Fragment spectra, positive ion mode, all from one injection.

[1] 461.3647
85.102:100[C6H13+] 149.024:97[C8H5O3+] 71.086:80[C5H11+] 57.071:68[C4H9+] 59.061:30 91.932:14 99.117:14[C7H15+] 72.090:5
Result: Tentatively CC(C)CCCCCCCCOC(=O)c1ccccc1C(=O)OCCCCCCCC(C)C or a related isomer (C29H48O4, [M+H]+). Estimated probability 0.51. Elutes at 17.3 min.
Structure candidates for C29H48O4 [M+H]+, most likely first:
0.08 CC(C)CCCCCCCCOC(=O)c1ccccc1C(=O)OCCCCCCCC(C)C
0.08 1-O-decyl 2-O-undecyl benzene-1,2-dicarboxylate, CCCCCCCCCCCOC(=O)c1ccccc1C(=O)OCCCCCCCCCC
0.05 CC(C)CCCCCCCCCCOC(=O)c1ccccc1C(=O)OCCCCCC(C)C
0.04 1-O-decyl 2-O-(9-methyldecyl) benzene-1,2-dicarboxylate, CCCCCCCCCCOC(=O)c1ccccc1C(=O)OCCCCCCCCC(C)C
0.03 2-O-(8-methylnonyl) 1-O-undecyl benzene-1,2-dicarboxylate, CCCCCCCCCCCOC(=O)c1ccccc1C(=O)OCCCCCCCC(C)C
0.72 none of these

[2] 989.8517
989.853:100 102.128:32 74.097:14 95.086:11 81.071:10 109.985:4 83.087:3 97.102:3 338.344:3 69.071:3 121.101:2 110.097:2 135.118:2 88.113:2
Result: Ion formula C63H114NaO6+; adduct and structure open. Elutes at 17.4 min.

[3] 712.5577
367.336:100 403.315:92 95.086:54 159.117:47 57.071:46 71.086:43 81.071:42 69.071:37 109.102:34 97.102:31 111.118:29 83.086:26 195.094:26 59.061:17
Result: By mass alone: 111.118 C8H15+, 97.102 C7H13+, 95.086 C7H11+, 83.086 C6H11+, 81.071 C6H9+, 71.086 C5H11+, 69.071 C5H9+, 59.061 C2H7N2+, 57.071 C4H9+. Elutes at 17.4 min.

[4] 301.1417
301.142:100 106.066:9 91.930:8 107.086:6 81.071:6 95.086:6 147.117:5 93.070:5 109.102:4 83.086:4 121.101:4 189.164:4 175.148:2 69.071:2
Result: By mass alone: 109.102 C8H13+, 106.066 C7H8N+, 95.086 C7H11+, 93.070 C7H9+, 83.086 C6H11+, 81.071 C6H9+, 69.071 C5H9+. Elutes at 17.4 min.

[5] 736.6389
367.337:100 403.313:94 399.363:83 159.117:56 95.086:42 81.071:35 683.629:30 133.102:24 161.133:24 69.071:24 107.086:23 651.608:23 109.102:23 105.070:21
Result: By mass alone: 109.102 C8H13+, 107.086 C8H11+, 105.070 C8H9+, 95.086 C7H11+, 81.071 C6H9+, 69.071 C5H9+. Elutes at 17.4 min.

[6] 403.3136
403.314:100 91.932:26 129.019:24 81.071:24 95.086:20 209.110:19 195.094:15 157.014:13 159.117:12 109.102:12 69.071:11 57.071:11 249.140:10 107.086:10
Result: By mass alone: 109.102 C8H13+, 95.086 C7H11+, 81.071 C6H9+, 69.071 C5H9+, 57.071 C4H9+. Elutes at 17.4 min.

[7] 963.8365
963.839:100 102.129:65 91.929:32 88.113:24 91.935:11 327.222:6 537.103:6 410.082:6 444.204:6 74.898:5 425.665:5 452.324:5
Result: Ion formula C61H112NaO6+; adduct and structure open. This ion alone may not settle the call. Some main peaks are unassigned, so the spectrum may be mixed. Elutes at 17.5 min.

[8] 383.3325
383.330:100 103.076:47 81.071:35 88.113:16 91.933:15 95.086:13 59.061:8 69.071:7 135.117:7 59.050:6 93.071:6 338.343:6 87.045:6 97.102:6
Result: Ion formula C27H43O+; adduct and structure open. This scan alone may not settle the call. Elutes at 17.5 min.

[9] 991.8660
991.870:100[precursor] 88.113:31[C5H14N+] 91.933:7 95.086:5[C7H11+] 69.071:4[C5H9+] 81.071:4[C6H9+] 709.622:3 97.102:3[C7H13+] 533.879:3 83.086:2[C6H11+] 421.511:2 600.607:2[C41H78NO+] 109.102:2[C8H13+] 297.294:2[C18H37N2O+]
Result: A weak lead: HexCer 54:4;O2, C60H111NO8, [M+NH4]+. Estimated probability 0.51. Elutes at 17.5 min.

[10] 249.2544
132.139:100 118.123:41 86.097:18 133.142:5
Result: By mass alone: 132.139 C7H18NO+, 118.123 C6H16NO+. Elutes at 17.6 min.

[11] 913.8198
913.821:100[precursor] 607.567:11 71.086:10[C5H11+] 95.086:10[C7H11+] 629.544:6 85.102:6[C6H13+] 81.071:6[C6H9+] 97.102:6[C7H13+] 109.102:5[C8H13+] 91.931:3 608.571:3 83.086:3[C6H11+] 69.071:3[C5H9+] 123.118:3[C9H15+]
Result: Ion formula probably C57H110NaO6+. Elutes at 17.6 min.

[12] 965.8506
965.853:100[precursor] 74.097:19 81.071:7[C6H9+] 95.086:6[C7H11+] 83.086:6[C6H11+] 69.071:4[C5H9+] 97.102:4[C7H13+] 71.086:4[C5H11+] 661.616:4 91.929:2 88.113:2 102.129:2 67.055:2[C5H7+] 85.102:2[C6H13+]
Result: Ion formula C61H114NaO6+; adduct and structure open. This ion alone may not settle the call. Estimated probability 0.97. Elutes at 17.6 min.

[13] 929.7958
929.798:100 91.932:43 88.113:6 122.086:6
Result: Ion formula C57H110KO6+; adduct and structure open. This ion alone may not settle the call. Elutes at 17.6 min.

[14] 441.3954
59.061:100 71.086:54[C5H11+] 129.055:52[C6H9O3+] 111.045:47[C6H7O2+] 57.071:46[C4H9+] 101.060:39[C5H9O2+] 88.113:28 147.065:28[C6H11O4+] 91.929:22 85.102:19[C6H13+] 102.128:10 91.935:9 241.181:8[C14H25O3+] 311.260:7[C19H35O3+]
Result: Likely formula C27H52O4 ([M+H]+, ion C27H53O4+). Estimated probability 0.90. Elutes at 17.7 min.
Structure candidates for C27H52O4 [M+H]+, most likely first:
0.14 CCCCCCCCCCCCCOC(=O)CCCCC(=O)OCCCCCCCC (in silico)
0.86 none of these

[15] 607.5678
607.567:100[precursor] 71.086:40[C5H11+] 95.086:35[C7H11+] 57.071:34[C4H9+] 91.928:28 81.071:14[C6H9+] 67.055:14[C5H7+] 85.102:13[C6H13+] 91.935:11 58.066:10 109.102:8[C8H13+] 97.102:8[C7H13+] 296.334:8 83.086:8[C6H11+]
Result: Likely formula C39H76O5 ([M+H-H2O]+, ion C39H75O4+). Estimated probability 0.84. Elutes at 17.7 min.

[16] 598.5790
88.113:100 102.128:45 73.029:10[C3H5O2+] 91.928:7
Result: Ion formula probably C37H76NO4+. Estimated probability 0.62. Elutes at 17.7 min.

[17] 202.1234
202.123:100[precursor] 174.092:41[C11H12NO+ (C2H4 lost)] 175.095:4
Result: Tentatively 6-ethoxy-2,4-dimethylquinoline, CCOc1ccc2nc(C)cc(C)c2c1 (C13H15NO, [M+H]+). Estimated probability 0.66. Elutes at 17.7 min.
Structure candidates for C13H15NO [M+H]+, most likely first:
0.66 6-ethoxy-2,4-dimethylquinoline, CCOc1ccc2nc(C)cc(C)c2c1
0.34 none of these

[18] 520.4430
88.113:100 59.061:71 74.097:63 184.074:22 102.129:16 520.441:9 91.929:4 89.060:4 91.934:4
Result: By mass alone: 102.129 C6H16N+, 88.113 C5H14N+, 74.097 C4H12N+, 59.061 C2H7N2+. Elutes at 17.8 min.

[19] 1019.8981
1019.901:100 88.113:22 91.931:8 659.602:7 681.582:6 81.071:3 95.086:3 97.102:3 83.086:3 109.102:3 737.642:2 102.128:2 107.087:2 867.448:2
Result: Ion formula C65H120NaO6+; adduct and structure open. This ion alone may not settle the call. Elutes at 17.8 min.

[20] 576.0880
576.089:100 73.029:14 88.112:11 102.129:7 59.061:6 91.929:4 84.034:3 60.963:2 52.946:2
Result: By mass alone: 102.129 C6H16N+, 88.112 C5H14N+, 73.029 C3H5O2+, 59.061 C2H7N2+. Elutes at 17.8 min.

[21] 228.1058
228.106:100[precursor] 186.059:32[C8H12NO2S+ (C3H6 lost)] 90.978:23 102.129:22 106.066:22[C7H8N+] 149.024:17 95.086:12[C7H11+] 81.071:4[C6H9+] 109.102:4[C8H13+] 175.149:3 83.086:3[C6H11+] 184.099:3 84.960:3 210.186:3
Result: Ion formula probably C11H18NO2S+. The call may need more than this one scan. Estimated probability 0.76. Elutes at 17.8 min.

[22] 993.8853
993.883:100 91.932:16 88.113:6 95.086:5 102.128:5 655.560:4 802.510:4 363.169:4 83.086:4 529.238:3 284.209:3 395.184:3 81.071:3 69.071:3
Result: Ion formula C63H118NaO6+; adduct and structure open. This ion alone may not settle the call. Elutes at 17.8 min.

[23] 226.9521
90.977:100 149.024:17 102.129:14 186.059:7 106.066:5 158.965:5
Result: Likely salt cluster ion: C3HO4F3Na3+. Estimated probability 0.97. Elutes at 17.9 min.

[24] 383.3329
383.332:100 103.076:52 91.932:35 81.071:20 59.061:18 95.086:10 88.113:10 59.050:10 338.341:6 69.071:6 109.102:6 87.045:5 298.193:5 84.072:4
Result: Ion formula probably C27H43O+. The call may need more than this one scan. Elutes at 18.0 min.

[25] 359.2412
359.241:100[precursor] 341.306:29 91.933:28 57.071:19[C4H9+] 71.086:19[C5H11+] 95.086:19[C7H11+] 85.102:16[C6H13+] 97.102:6[C7H13+] 267.270:6 67.055:5[C5H7+] 81.071:5[C6H9+] 88.113:5 109.101:4[C8H13+] 59.061:3
Result: Likely formula C17H36O6 ([M+Na]+, ion C17H36NaO6+). Likely class: Organooxygen compounds. This ion alone may not settle the call. Estimated probability 0.88. Elutes at 18.0 min.

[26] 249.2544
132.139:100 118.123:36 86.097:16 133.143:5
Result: By mass alone: 132.139 C7H18NO+, 118.123 C6H16NO+. Elutes at 18.1 min.

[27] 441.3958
59.061:100 71.086:59[C5H11+] 101.060:52[C5H9O2+] 111.045:45[C6H7O2+] 129.055:38[C6H9O3+] 57.071:34[C4H9+] 147.066:29[C6H11O4+] 85.102:24[C6H13+] 88.113:23 311.258:7[C19H35O3+] 102.128:6 83.050:5[C5H7O+] 55.055:4[C4H7+]
Result: Likely formula C27H52O4 ([M+H]+, ion C27H53O4+). Estimated probability 0.90. Elutes at 18.1 min.
Structure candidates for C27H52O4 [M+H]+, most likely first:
0.14 CCCCCCCCCCCCCOC(=O)CCCCC(=O)OCCCCCCCC (in silico)
0.86 none of these

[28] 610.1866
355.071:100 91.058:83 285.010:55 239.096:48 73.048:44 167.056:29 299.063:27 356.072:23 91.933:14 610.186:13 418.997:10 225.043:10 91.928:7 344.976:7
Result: Reads as siloxane background ion. Estimated probability 0.95. Elutes at 18.2 min.

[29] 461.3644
59.061:100 149.024:92[C8H5O3+] 85.102:80[C6H13+] 71.086:80[C5H11+] 57.071:56[C4H9+] 91.930:39 250.094:8 96.002:8 88.113:7 99.118:7[C7H15+] 208.065:7 200.208:7 196.769:7 214.975:6
Result: Ion formula C29H49O4+; adduct and structure open. This scan alone may not settle the call. Estimated probability 0.94. Elutes at 18.2 min.

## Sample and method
Sample origin: Homo sapiens
MS platform: Q-Exactive
Preparation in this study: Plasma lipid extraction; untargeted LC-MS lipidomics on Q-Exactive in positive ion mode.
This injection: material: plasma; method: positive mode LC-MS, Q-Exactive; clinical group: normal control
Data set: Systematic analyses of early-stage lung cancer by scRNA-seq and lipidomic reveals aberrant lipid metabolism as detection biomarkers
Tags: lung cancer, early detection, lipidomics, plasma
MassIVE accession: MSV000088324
